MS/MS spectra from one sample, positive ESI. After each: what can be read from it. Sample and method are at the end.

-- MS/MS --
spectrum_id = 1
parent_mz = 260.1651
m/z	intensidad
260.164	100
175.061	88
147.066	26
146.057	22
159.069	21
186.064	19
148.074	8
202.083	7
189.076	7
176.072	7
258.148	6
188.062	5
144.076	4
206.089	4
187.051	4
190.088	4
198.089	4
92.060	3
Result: Tentatively 2-heptyl-3-hydroxy-4(1H)-Quinolone, CCCCCCCc1nc2ccccc2c(O)c1O (C16H21NO2, [M+H]+). Estimated probability 0.50. It comes off at 7.1 min.
Chance of each structure for C16H21NO2 [M+H]+: 0.50 2-heptyl-3-hydroxy-4(1H)-Quinolone, CCCCCCCc1nc2ccccc2c(O)c1O | 0.50 none of these
Peak assignments: 148.074 C9H10NO+ | 176.072 C10H10NO2+ (loss of C6H12) | 190.088 C11H12NO2+ (loss of C5H10) | 260.164 precursor

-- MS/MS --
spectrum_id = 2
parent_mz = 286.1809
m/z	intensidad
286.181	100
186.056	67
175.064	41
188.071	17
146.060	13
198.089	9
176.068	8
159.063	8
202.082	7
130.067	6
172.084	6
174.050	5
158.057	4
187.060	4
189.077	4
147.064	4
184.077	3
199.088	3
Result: Reads as calcium adduct ion (CaC15H29NNa+). Estimated probability 0.79. It comes off at 7.0 min.

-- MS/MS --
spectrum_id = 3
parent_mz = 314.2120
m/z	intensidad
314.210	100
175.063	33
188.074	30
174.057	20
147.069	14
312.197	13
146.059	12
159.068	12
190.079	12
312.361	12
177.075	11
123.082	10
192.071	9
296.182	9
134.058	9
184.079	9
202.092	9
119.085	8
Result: Likely formula C20H27NO2 ([M+H]+, ion C20H28NO2+). It comes off at 7.0 min.

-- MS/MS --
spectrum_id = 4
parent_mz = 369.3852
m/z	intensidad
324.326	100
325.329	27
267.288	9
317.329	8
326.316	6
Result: Likely formula C23H48N2O ([M+H]+, ion C23H49N2O+). Estimated probability 0.71. It comes off at 6.8 min.
Chance of each structure for C23H48N2O [M+H]+: 0.41 Stearamidopropyl dimethylamine, CCCCCCCCCCCCCCCCCC(=O)NCCCN(C)C | 0.16 N-[3-(dimethylamino)propyl]-16-methylheptadecanamide, CC(C)CCCCCCCCCCCCCCC(=O)NCCCN(C)C | 0.04 N-[1-(dimethylamino)propan-2-yl]octadecanamide, CCCCCCCCCCCCCCCCCC(=O)NC(C)CN(C)C | 0.39 none of these
Peak assignments: 324.326 C21H42NO+ (loss of C2H7N)

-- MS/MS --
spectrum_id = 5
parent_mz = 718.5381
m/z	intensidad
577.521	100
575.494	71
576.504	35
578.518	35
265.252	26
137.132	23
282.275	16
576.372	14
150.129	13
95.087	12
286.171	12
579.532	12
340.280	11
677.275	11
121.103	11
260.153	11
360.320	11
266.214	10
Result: Likely formula C39H76NO8P ([M+H]+, ion C39H77NO8P+). Class: Glycerophospholipids. Estimated probability 0.97. It comes off at 6.8 min.
Peak assignments: 95.087 C7H11+ | 121.103 C9H13+ | 137.132 C10H17+ | 150.129 C10H16N+ | 265.252 C18H33O+ | 266.214 C16H28NO2+ | 576.372 C29H55NO8P+ | 577.521 C37H69O4+

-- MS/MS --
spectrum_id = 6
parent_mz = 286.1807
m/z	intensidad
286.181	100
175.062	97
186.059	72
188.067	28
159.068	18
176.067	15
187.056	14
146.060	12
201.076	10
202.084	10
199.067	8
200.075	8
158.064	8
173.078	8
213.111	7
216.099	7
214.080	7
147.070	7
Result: Ion formula probably C18H24NO2+. This scan alone may not settle the call. It comes off at 6.8 min.

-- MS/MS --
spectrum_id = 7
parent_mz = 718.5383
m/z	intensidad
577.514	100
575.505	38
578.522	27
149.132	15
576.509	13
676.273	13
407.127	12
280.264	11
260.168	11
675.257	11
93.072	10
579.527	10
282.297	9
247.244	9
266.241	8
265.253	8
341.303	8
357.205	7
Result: Likely the lipid PE 34:1 (C39H76NO8P, [M+H]+). Estimated probability 0.82. It comes off at 6.8 min.
Peak assignments: 93.072 C7H9+ | 149.132 C11H17+ | 247.244 C18H31+ | 265.253 C18H33O+ | 280.264 C18H34NO+ | 341.303 C21H41O3+ | 575.505 C37H67O4+ | 578.522 C33H73NO4P+

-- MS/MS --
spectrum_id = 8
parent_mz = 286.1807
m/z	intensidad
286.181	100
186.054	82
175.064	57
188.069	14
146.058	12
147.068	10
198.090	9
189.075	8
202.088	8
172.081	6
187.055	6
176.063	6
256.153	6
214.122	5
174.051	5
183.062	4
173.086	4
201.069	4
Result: Reads as calcium adduct ion (CaC15H29NNa+). Estimated probability 0.79. It comes off at 6.9 min.

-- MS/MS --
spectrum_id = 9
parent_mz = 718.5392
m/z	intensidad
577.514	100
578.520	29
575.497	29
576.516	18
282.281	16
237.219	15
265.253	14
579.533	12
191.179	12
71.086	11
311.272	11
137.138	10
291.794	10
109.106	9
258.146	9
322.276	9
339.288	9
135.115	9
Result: Likely formula C39H76NO8P ([M+H]+, ion C39H77NO8P+). Class: Glycerophospholipids. Estimated probability 0.98. It comes off at 6.9 min.
Peak assignments: 71.086 C5H11+ | 135.115 C10H15+ | 191.179 C14H23+ | 237.219 C16H29O+ | 265.253 C18H33O+ | 282.281 C18H36NO+ | 311.272 C23H35+ | 322.276 C20H36NO2+ | 339.288 C21H39O3+

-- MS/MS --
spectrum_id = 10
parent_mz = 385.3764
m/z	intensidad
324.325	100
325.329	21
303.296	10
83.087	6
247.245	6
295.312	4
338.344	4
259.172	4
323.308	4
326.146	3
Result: Ion formula probably C23H49N2O2+. This scan alone may not settle the call. Estimated probability 0.64. It comes off at 7.0 min.
Chance of each structure for C23H48N2O2 [M+H]+: 0.26 N,N-dimethyl-3-(octadecanoylamino)propan-1-amine oxide, CCCCCCCCCCCCCCCCCC(=O)NCCC[N+](C)(C)[O-] | 0.74 none of these
Peak assignments: 83.087 C6H11+ | 295.312 C19H39N2+ (loss of C4H10O2) | 324.325 C21H42NO+ (loss of C2H7NO) | 338.344 C22H44NO+ (loss of CH5NO)

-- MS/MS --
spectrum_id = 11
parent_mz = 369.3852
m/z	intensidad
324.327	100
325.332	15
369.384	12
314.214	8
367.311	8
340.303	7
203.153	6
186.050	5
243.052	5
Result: Ion formula probably C23H49N2O+. Estimated probability 0.52. It comes off at 6.8 min.
Chance of each structure for C23H48N2O [M+H]+: 0.21 Stearamidopropyl dimethylamine, CCCCCCCCCCCCCCCCCC(=O)NCCCN(C)C | 0.11 N-[3-(dimethylamino)propyl]-16-methylheptadecanamide, CC(C)CCCCCCCCCCCCCCC(=O)NCCCN(C)C | 0.68 none of these
Peak assignments: 324.327 C21H42NO+ (loss of C2H7N) | 369.384 precursor

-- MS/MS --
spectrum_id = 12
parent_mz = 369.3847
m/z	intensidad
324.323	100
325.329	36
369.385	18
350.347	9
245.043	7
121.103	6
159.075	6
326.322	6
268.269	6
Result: Tentatively Stearamidopropyl dimethylamine, CCCCCCCCCCCCCCCCCC(=O)NCCCN(C)C or a related isomer (C23H48N2O, [M+H]+). This scan alone may not settle the call. Estimated probability 0.67. It comes off at 7.0 min.
Chance of each structure for C23H48N2O [M+H]+: 0.67 Stearamidopropyl dimethylamine, CCCCCCCCCCCCCCCCCC(=O)NCCCN(C)C | 0.33 none of these
Peak assignments: 121.103 C9H13+ | 324.323 C21H42NO+ (loss of C2H7N) | 369.385 precursor

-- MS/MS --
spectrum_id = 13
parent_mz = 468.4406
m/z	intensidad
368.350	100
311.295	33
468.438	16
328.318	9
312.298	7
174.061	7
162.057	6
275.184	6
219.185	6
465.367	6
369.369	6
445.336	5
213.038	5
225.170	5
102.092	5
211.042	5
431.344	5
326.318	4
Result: Likely CCCCCCCCCCCCCCCCCC(=O)OCCN1C(C)(C)CC(O)CC1(C)C or a close isomer (C29H57NO3, [M+H]+). Class: Fatty Acyls. Estimated probability 0.71. It comes off at 7.0 min.
Chance of each structure for C29H57NO3 [M+H]+: 0.71 CCCCCCCCCCCCCCCCCC(=O)OCCN1C(C)(C)CC(O)CC1(C)C | 0.29 none of these
Peak assignments: 102.092 C5H12NO+ | 311.295 C20H39O2+ | 328.318 C20H42NO2+ | 368.350 C23H46NO2+ | 369.369 C24H49O2+ (loss of C5H9NO) | 468.438 precursor

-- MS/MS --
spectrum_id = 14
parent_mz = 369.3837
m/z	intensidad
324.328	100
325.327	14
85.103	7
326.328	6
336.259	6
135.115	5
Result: Tentatively Stearamidopropyl dimethylamine, CCCCCCCCCCCCCCCCCC(=O)NCCCN(C)C or a related isomer (C23H48N2O, [M+H]+). Class: Fatty Acyls. Estimated probability 0.64. It comes off at 7.0 min.
Chance of each structure for C23H48N2O [M+H]+: 0.64 Stearamidopropyl dimethylamine, CCCCCCCCCCCCCCCCCC(=O)NCCCN(C)C | 0.36 none of these
Peak assignments: 85.103 C6H13+ | 135.115 C10H15+ | 324.328 C21H42NO+ (loss of C2H7N)

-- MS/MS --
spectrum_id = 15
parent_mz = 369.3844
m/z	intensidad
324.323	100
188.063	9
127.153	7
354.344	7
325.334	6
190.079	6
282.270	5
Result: Tentatively Stearamidopropyl dimethylamine, CCCCCCCCCCCCCCCCCC(=O)NCCCN(C)C or a related isomer (C23H48N2O, [M+H]+). Class: Fatty Acyls. Estimated probability 0.62. It comes off at 6.9 min.
Chance of each structure for C23H48N2O [M+H]+: 0.62 Stearamidopropyl dimethylamine, CCCCCCCCCCCCCCCCCC(=O)NCCCN(C)C | 0.38 none of these
Peak assignments: 324.323 C21H42NO+ (loss of C2H7N)

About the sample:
Source: Pseudomonas aeruginosa
Acquired on: microTOF LC
Run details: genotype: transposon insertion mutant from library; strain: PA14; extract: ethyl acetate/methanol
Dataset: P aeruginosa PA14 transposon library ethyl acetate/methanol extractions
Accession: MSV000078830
